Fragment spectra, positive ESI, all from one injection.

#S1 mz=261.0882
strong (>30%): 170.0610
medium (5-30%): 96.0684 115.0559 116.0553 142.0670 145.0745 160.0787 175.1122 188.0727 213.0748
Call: Tentative composition C13H13N2O4+. A better scan would help confirm this. Retention time: 2.9 min.

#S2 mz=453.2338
strong (>30%): 304.2072 348.1942 453.2354 [C21H33N4O7+ (precursor)]
medium (5-30%): 177.1024 [C10H13N2O+] 282.1415 322.2137 365.2209 366.2022 [C18H28N3O5+] 409.2482 411.2220 [C19H31N4O6+]
Call: Tentative composition C21H33N4O7+. A better scan would help confirm this. Estimated probability 0.72. Retention time: 2.9 min.

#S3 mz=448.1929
strong (>30%): 259.1184 302.1266
medium (5-30%): 162.0577 202.0971 [C11H12N3O+] 230.0917 [C12H12N3O2+] 251.1378 [C13H19N2O3+] 260.1226 284.1122 406.1717 [C18H24N5O6+] 448.1934 [C19H26N7O6+ (precursor)]
Call: Ion C19H26N7O6+, likely [M+H]+ of C19H25N7O6; structure open. Class: Carboxylic acids and derivatives. A better scan would help confirm this. Estimated probability 0.77. Retention time: 2.9 min.
Ranked candidates for C19H25N7O6 [M+H]+: 0.42 NC1=NC2NCC(CNc3ccc(C(=O)NC(CCC(=O)O)C(=O)O)cc3)NC2C(=O)N1 | 0.58 other

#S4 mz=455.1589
strong (>30%): 106.0666 118.0632 146.0621 160.0401 173.0710 [C10H9N2O+] 201.0658 213.0666 251.1034 [C12H15N2O4+] 259.0721 [C13H11N2O4+] 261.0870
Call: Ion C19H27N4O7S+, likely [M+H]+ of C19H26N4O7S; structure open. Estimated probability 0.78. Retention time: 3.0 min.
Ranked candidates for C19H26N4O7S [M+H]+: 0.15 CC1(C)SC(C(NC(=O)C(N)c2ccccc2)C(=O)NC(CO)C(=O)O)NC1C(=O)O (in silico) | 0.85 other

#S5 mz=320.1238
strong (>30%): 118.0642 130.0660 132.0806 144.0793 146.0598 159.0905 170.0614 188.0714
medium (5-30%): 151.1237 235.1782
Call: Ion C15H18N3O5+, likely [M+H]+ of C15H17N3O5; structure open. Retention time: 3.0 min.

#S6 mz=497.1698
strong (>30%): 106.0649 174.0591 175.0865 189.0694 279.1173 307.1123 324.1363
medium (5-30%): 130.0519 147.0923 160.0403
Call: Likely calcium adduct ion: CaC17H35N3O9S+. Estimated probability 0.57. Retention time: 3.0 min.

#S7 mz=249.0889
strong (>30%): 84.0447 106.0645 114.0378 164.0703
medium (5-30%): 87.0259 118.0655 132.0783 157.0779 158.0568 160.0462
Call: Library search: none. Tentative formulas, best first: C9H17N2O4S+, score 0.09. Low-mass fragments fit 118.0655 C8H8N+, 106.0645 C7H8N+, 84.0447 C4H6NO+. Retention time: 3.0 min.

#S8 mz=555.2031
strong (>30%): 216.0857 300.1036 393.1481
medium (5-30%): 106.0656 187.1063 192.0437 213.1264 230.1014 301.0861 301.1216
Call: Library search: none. Tentative formulas, best first: C21H35N2O15+, score 0.24. Neutral losses: C6H10O5 to 393.1481. Low-mass fragments fit 106.0656 C7H8N+. Retention time: 3.1 min.

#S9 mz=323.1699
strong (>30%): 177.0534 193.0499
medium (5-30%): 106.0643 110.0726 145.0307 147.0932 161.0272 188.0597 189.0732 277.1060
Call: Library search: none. No confident formula. Low-mass fragments fit 106.0643 C7H8N+. Retention time: 3.1 min.

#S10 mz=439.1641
strong (>30%): 106.0647 [C7H8N+] 128.0531 [C6H10NS+] 146.0591 [C9H8NO+] 174.0596 175.0837 177.0993 324.1368 [C15H22N3O3S+]
medium (5-30%): 189.0638 191.0811 [C10H11N2O2+] 307.1052
Call: Ion C19H27N4O6S+, likely [M+H]+ of C19H26N4O6S; structure open. Class: Carboxylic acids and derivatives. A better scan would help confirm this. Estimated probability 0.85. Retention time: 3.1 min.

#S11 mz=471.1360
strong (>30%): 106.0661 146.0602 [C9H8NO+] 160.0426 [C6H10NO2S+] 201.0641 213.0648 259.0697
medium (5-30%): 114.0375 [C5H8NS+] 130.0670 267.0802 [C12H15N2O3S+] 333.0953
Call: Ion C19H27N4O6S2+, likely [M+H]+ of C19H26N4O6S2; structure open. Estimated probability 0.74. Retention time: 3.1 min.
Ranked candidates for C19H26N4O6S2 [M+H]+: 0.11 CC1(C)SC(=O)C(NC(=O)C(N)c2ccccc2)C(SCC(N)C(=O)O)NC1C(=O)O (in silico) | 0.89 other

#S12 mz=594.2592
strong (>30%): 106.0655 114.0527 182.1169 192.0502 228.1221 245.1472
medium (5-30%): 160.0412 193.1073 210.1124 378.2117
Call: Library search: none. No confident formula. Low-mass fragments fit 106.0655 C7H8N+. Retention time: 3.1 min.

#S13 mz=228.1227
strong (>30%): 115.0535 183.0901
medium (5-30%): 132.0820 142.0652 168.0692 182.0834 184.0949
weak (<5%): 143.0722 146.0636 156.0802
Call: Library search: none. No confident formula. Retention time: 3.1 min.

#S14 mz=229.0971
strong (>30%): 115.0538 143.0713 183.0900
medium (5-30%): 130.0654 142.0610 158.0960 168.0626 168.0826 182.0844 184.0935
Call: The ion is C13H13N2O2+. A better scan would help confirm this. Retention time: 3.2 min.

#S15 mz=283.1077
strong (>30%): 118.0660 143.0725 [C10H9N+•] 144.0806 [C10H10N+] 146.0594 [C9H8NO+]
medium (5-30%): 115.0566 119.0642 136.0365 142.0627 170.0594 [C11H8NO+] 178.1347
Call: Tentative composition C16H15N2O3+. Estimated probability 0.57. Retention time: 3.2 min.

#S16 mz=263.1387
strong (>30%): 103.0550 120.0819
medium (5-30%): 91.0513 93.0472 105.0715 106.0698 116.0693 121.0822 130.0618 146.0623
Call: Ion C14H19N2O3+, likely [M+H]+ of C14H18N2O3; structure open. Retention time: 3.2 min.

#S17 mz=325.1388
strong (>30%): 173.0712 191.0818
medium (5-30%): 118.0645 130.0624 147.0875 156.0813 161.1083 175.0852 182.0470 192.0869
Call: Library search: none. Tentative formulas, best first: C15H21N2O6+, score 0.36. Low-mass fragments fit 118.0645 C8H8N+. Retention time: 3.2 min.

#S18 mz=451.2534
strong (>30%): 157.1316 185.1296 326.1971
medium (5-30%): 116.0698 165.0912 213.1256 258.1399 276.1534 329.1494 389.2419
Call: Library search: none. No confident formula. Low-mass fragments fit 165.0912 C10H13O2+, 116.0698 C5H10NO2+. Retention time: 3.2 min.

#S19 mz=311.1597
strong (>30%): 136.0388 [C7H6NO2+]
medium (5-30%): 96.0463 110.0782 118.0648 [C8H8N+] 120.0787 146.0591 [C9H8NO+] 177.0542 [C10H9O3+] 198.1298 240.1033 311.1553
Call: Tentative composition C15H23N2O5+. Estimated probability 0.53. Retention time: 3.2 min.

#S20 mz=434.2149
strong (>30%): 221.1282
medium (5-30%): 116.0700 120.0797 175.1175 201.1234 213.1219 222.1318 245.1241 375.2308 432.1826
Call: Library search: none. No confident formula. Low-mass fragments fit 120.0797 C8H10N+, 116.0700 C5H10NO2+. Retention time: 3.2 min.

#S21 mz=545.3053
strong (>30%): 213.1237 [C10H17N2O3+] 310.1762 [C15H24N3O4+]
medium (5-30%): 116.0652 123.0538 126.0537 [C6H8NO2+] 195.1113 214.1261 236.1386 [C12H18N3O2+] 311.1782
weak (<5%): 208.1450
Call: Ion C27H41N6O6+, likely [M+H]+ of C27H40N6O6; structure open. Estimated probability 0.77. Retention time: 3.2 min.

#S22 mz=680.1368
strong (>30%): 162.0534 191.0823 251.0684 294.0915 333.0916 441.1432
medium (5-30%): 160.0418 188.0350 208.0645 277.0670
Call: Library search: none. No confident formula. Retention time: 3.2 min.

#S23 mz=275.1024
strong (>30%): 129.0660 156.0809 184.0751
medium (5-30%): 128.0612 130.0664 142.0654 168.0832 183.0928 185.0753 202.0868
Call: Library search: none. Tentative formulas, best first: C14H15N2O4+, score 0.70. If right, neutral C14H14N2O4, [M+H]+. Assuming C14H15N2O4+: assigned ions: 202.0868 C12H12NO2+, 184.0751 C12H10NO+, 156.0809 C11H10N+, 142.0654 C10H8N+, 129.0660 C5H9N2O2+. Retention time: 3.2 min.

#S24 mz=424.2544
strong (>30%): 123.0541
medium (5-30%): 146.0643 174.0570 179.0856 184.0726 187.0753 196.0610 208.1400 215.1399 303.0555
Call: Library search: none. No confident formula. Retention time: 3.2 min.

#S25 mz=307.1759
strong (>30%): 117.0311 145.0270 177.0551 [C10H9O3+]
medium (5-30%): 134.0710 [C7H8N3+] 146.0332 146.0562 [C4H8N3O3+] 149.0617 175.0382 [C10H7O3+] 178.0632 184.0739
Call: Ion C15H23N4O3+, likely [M+H]+ of C15H22N4O3; structure open. Estimated probability 0.80. Retention time: 3.3 min.
Ranked candidates for C15H22N4O3 [M+H]+: 0.14 Feruloyl agmatine, COc1cc(C=CC(=O)NCCCCNC(=N)N)ccc1O | 0.86 other

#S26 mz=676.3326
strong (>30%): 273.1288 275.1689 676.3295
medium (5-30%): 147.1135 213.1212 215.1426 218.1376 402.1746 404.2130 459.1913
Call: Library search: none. No confident formula. Retention time: 3.3 min.

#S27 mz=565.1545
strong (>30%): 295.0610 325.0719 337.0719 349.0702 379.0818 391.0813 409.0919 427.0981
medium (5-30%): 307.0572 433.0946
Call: The ion is C26H29O14+. A better scan would help confirm this. Retention time: 3.3 min.

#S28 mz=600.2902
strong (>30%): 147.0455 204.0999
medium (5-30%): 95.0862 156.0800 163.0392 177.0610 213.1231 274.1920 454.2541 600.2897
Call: The ion is C31H42N3O9+. Retention time: 3.3 min.

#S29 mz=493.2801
strong (>30%): 155.1177 [C8H15N2O+] 251.0685 265.0853 [C17H13O3+] 493.2790 [C28H37N4O4+ (precursor)]
medium (5-30%): 212.1743 [C11H22N3O+] 214.1902 [C11H24N3O+] 229.2024 [C11H25N4O+] 266.0896 450.2297 466.2686 [C27H36N3O4+]
Call: [M+H]+ of C28H36N4O4; a weak lead is O=C1CC2NCCCNCCCCN(CCCN1)C(=O)C1c3c(cccc32)OC1c1ccc(O)cc1 or something close to it. Estimated probability 0.51. Retention time: 3.3 min.
Ranked candidates for C28H36N4O4 [M+H]+: 0.27 O=C1C2c3cc(ccc3OC2c2ccc(O)cc2)C2CC(O)=NCCCN1CCCCNCCCN2 | 0.15 O=C1CC2NCCCNCCCCN(CCCN1)C(=O)C=Cc1ccc(O)c(c1)Oc1ccc2cc1 | 0.14 O=C1CC2NCCCNCCCCN(CCCN1)C(=O)C1c3c(cccc32)OC1c1ccc(O)cc1 | 0.44 other

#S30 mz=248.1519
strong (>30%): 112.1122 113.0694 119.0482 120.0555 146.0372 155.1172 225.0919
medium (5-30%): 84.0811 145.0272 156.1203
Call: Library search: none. No confident formula. Low-mass fragments fit 112.1122 C7H14N+, 84.0811 C5H10N+. Retention time: 3.4 min.

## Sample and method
Organism: Mus musculus
MS platform: maXis
Preparation in this study: Fecal extracts analysed by LC-MS/MS on a maXis qTOF instrument; solvent blanks were run between samples.
Study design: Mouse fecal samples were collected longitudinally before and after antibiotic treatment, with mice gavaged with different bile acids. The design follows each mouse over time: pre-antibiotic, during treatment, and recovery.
Sample metadata: time: week 1; method: maXis qTOF, LC-MS/MS; material: feces; treatment: antibiotics (ampicillin, vancomycin, neomycin, metronidazole) and bile acid gavage
Project: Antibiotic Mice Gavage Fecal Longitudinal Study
